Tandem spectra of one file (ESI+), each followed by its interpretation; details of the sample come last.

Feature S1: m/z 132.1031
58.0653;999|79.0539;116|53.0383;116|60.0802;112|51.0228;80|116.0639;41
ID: Low-mass fragments fit 60.0802 C3H10N+, 58.0653 C3H8N+. Retention 4.2 min.

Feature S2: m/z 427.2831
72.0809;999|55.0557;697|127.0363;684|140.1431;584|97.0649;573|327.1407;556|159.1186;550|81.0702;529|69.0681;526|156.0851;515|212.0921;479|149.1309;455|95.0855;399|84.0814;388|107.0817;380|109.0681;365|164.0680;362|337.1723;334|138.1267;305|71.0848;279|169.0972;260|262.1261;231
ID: Low-mass fragments fit 140.1431 C9H18N+, 95.0855 C7H11+, 84.0814 C5H10N+, 81.0702 C6H9+, 72.0809 C4H10N+, 71.0848 C5H11+. Often a marker: 84.0814 (lysine or pipecolate immonium); isomers are possible. Retention 4.5 min.

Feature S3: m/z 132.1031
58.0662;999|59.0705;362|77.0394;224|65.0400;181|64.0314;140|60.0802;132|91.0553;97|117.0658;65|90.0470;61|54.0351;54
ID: Ion C6H14NO2+, likely [M+H]+ of C6H13NO2; structure open. Confidence 0.85. Retention 4.4 min.
Assigned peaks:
- 54.0351 = C3H4N+ (C3H10O2 lost)
- 58.0662 = C3H8N+ (C3H6O2 lost)
- 60.0802 = C3H10N+ (C3H4O2 lost)
- 65.0400 = C5H5+ (CH9NO2 lost)

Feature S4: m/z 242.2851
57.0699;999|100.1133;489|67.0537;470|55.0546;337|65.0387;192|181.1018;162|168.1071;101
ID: The ion is C16H36N+. Class: Organonitrogen compounds. This scan alone may not settle the call. Confidence 0.90. Retention 4.6 min.
Assigned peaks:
- 55.0546 = C4H7+
- 57.0699 = C4H9+
- 100.1133 = C6H14N+

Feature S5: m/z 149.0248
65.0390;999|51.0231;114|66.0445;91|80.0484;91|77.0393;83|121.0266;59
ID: Low-mass fragments fit 77.0393 C6H5+, 51.0231 C4H3+. Retention 4.5 min.

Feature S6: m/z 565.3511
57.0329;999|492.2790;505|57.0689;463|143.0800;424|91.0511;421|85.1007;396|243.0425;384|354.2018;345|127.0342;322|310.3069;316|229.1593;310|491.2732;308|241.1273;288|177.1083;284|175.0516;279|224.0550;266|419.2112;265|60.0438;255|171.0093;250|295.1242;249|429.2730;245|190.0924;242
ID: Low-mass fragments fit 85.1007 C6H13+, 60.0438 C2H6NO+, 57.0689 C4H9+, 57.0329 C3H5O+. Retention 4.3 min.

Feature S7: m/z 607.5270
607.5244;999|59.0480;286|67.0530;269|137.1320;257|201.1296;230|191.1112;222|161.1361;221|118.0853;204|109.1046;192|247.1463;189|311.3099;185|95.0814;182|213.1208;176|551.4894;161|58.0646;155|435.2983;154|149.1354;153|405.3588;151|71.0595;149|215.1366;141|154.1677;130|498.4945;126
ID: Low-mass fragments fit 118.0853 C5H12NO2+, 71.0595 C3H7N2+, 59.0480 C3H7O+, 58.0646 C3H8N+. Retention 4.3 min.

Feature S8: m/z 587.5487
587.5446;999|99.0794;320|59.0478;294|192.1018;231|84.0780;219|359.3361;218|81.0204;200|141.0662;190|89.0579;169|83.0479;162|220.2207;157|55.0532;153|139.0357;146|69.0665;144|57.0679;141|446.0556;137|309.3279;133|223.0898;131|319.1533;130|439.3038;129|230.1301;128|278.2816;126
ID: Best ion formula, uncertain: C36H72N2NaO2+. Another ion of the same compound would help confirm this. Retention 4.6 min.

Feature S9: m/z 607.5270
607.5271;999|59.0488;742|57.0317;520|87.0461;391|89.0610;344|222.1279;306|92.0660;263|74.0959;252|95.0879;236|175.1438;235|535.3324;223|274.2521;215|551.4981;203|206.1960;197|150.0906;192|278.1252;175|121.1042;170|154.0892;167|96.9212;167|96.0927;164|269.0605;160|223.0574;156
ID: Low-mass fragments fit 89.0610 C4H9O2+, 74.0959 C4H12N+, 59.0488 C3H7O+. Often a marker: 89.0610 (polyethylene glycol unit); isomers are possible. Retention 4.4 min.

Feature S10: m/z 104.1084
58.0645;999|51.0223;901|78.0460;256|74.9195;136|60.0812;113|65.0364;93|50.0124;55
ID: Low-mass fragments fit 60.0812 C3H10N+. Retention 4.4 min.

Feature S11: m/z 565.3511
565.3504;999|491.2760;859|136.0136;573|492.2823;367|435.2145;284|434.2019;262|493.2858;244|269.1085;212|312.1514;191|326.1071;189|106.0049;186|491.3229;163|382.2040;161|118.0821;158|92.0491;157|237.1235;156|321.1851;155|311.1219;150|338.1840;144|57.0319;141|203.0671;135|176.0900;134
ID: Low-mass fragments fit 57.0319 C3H5O+. Retention 4.2 min.

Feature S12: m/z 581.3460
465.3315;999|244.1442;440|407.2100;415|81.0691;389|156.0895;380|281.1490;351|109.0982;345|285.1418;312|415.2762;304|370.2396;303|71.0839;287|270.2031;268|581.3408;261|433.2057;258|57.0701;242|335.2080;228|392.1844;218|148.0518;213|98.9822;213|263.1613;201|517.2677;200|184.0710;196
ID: Low-mass fragments fit 57.0701 C4H9+. Retention 4.2 min.

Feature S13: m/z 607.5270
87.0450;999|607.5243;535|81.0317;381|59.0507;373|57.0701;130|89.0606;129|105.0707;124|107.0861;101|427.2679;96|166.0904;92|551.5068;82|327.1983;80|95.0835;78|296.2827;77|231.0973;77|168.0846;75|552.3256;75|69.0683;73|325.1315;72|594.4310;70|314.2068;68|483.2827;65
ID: Best ion formula, uncertain: C38H71O5+. Confidence 0.54. Retention 4.4 min.
Assigned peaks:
- 57.0701 = C4H9+
- 87.0450 = C4H7O2+
- 105.0707 = C8H9+
- 107.0861 = C8H11+
- 551.5068 = C35H67O4+ (C3H4O lost)
- 607.5243 = precursor

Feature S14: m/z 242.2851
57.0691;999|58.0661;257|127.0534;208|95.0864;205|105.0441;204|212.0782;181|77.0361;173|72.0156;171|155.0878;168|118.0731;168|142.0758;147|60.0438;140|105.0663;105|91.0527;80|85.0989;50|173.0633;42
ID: The ion is C16H36N+. This scan alone may not settle the call. Retention 4.4 min.

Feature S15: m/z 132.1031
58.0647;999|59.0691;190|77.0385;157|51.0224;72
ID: Ion C6H14NO2+, likely [M+H]+ of C6H13NO2; structure open. Confidence 0.81. Retention 4.5 min.
Assigned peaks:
- 51.0224 = C4H3+ (C2H11NO2 lost)
- 58.0647 = C3H8N+ (C3H6O2 lost)

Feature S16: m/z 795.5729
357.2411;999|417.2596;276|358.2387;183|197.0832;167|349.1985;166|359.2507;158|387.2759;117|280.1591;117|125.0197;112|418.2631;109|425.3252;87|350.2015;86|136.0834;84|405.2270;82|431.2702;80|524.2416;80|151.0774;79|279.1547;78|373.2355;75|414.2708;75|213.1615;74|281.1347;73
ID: No annotation. Retention 4.6 min.

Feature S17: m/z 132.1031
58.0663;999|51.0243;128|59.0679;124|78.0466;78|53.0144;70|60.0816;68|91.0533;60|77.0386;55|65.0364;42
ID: Low-mass fragments fit 60.0816 C3H10N+, 58.0663 C3H8N+. Retention 4.2 min.

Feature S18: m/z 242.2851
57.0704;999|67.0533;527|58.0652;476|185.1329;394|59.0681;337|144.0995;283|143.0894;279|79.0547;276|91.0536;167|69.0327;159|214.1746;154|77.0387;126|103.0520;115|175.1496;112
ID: The ion is C16H36N+. This scan alone may not settle the call. Retention 4.2 min.

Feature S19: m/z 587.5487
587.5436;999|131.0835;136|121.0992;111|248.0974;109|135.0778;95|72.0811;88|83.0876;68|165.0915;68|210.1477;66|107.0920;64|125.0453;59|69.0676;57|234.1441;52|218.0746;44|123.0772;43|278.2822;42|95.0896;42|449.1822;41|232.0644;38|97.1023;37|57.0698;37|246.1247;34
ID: [M+Na]+ of C36H72N2O2; a weak lead is N-[2-(hexadecanoylamino)ethyl]octadecanamide, CCCCCCCCCCCCCCCCCC(=O)NCCNC(=O)CCCCCCCCCCCCCCC or something close to it. Another ion of the same compound would help confirm this. Confidence 0.68. Retention 4.7 min.
Assigned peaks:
- 57.0698 = C4H9+
- 72.0811 = C4H10N+
- 97.1023 = C7H13+
- 123.0772 = C6H12NaO+
- 135.0778 = C7H12NaO+
- 165.0915 = C10H13O2+
- 234.1441 = C12H21NNaO2+
- 587.5436 = precursor

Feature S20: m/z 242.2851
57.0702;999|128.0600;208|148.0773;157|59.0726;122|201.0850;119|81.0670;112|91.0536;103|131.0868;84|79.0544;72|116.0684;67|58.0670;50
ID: Best ion formula, uncertain: C16H36N+. Class: Organonitrogen compounds. Confidence 0.71. Retention 4.5 min.
Assigned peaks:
- 57.0702 = C4H9+

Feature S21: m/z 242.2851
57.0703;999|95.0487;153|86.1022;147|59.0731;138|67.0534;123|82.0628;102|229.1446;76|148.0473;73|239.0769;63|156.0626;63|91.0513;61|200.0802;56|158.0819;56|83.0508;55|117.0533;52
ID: The ion is C16H36N+. Class: Organonitrogen compounds. This scan alone may not settle the call. Confidence 0.95. Retention 4.4 min.
Assigned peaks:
- 57.0703 = C4H9+

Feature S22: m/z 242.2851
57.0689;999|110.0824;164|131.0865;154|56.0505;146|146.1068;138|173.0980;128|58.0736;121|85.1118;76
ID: Best ion formula, uncertain: C16H36N+. Class: Organonitrogen compounds. Confidence 0.71. Retention 4.6 min.
Assigned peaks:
- 57.0689 = C4H9+

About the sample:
Organism listed for the study: Marine sponges, algae and tunicates
Study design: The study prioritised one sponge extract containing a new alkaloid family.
Material: marine sponge n-BuOH extract
Extract: n-BuOH partition of EtOH extract
Method: UPLC-QTOF MS/MS, Agilent 6545
Dataset: Marine Specimens Lab
MassIVE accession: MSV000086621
